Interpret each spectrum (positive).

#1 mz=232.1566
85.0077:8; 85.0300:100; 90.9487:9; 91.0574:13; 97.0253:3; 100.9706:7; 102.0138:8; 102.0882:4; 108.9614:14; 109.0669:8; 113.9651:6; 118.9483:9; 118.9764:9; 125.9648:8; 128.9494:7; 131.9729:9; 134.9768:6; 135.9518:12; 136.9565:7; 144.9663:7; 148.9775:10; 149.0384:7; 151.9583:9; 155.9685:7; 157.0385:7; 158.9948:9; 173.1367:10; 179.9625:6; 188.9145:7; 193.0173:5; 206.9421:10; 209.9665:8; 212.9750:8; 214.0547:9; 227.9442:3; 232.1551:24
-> The ion is C11H22NO4+. This scan alone may not settle the call. Confidence 0.94. tR 72 s.
Peak assignments: 85.0300 C4H5O2+ | 232.1551 precursor

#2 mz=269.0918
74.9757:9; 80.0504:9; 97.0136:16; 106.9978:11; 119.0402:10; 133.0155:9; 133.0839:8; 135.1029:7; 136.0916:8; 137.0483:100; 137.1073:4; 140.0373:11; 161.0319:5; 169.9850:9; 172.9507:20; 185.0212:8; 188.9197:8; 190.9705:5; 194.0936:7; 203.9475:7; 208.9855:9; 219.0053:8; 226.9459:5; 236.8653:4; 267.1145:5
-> Precursor loses C5H8O4 to 137.0483. Small ions: 80.0504 C5H6N+. tR 75 s.

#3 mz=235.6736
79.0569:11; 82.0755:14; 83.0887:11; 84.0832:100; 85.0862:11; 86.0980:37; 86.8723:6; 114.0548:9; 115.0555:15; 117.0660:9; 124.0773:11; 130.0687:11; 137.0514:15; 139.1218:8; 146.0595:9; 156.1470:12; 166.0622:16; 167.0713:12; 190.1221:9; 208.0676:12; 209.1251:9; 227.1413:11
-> No annotation. tR 145 s.

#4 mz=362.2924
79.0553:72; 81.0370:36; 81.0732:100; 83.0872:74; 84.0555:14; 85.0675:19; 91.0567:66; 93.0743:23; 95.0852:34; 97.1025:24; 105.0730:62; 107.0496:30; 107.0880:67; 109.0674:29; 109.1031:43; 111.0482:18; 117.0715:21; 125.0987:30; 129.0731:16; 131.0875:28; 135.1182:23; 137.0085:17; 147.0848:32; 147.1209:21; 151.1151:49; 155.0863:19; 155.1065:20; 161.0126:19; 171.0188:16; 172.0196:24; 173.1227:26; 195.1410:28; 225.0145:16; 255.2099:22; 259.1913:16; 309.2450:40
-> Ion formula probably C19H40NO5+. This ion alone may not settle the call. Much of the strong signal is not assigned to this ion. tR 185 s.

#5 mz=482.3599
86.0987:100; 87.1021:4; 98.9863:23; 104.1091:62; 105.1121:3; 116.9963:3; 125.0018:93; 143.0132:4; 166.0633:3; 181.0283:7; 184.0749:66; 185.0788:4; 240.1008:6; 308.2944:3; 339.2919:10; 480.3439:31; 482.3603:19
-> Likely the lipid LPC O-16:0 (C24H52NO6P, [M+H]+). tR 210 s.

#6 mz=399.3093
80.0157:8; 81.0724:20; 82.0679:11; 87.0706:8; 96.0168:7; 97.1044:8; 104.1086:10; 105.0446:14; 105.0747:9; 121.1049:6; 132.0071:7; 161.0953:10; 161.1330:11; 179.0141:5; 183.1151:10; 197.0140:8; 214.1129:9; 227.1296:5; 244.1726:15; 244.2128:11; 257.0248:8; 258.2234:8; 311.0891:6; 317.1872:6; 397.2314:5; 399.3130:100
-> Small ions: 161.1330 C12H17+, 104.1086 C5H14NO+. tR 238 s.

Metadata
Organism: Mus musculus
Acquired on: maXis
Material: heart tissue
Health: acute Trypanosoma cruzi infection (Chagas disease)
Title: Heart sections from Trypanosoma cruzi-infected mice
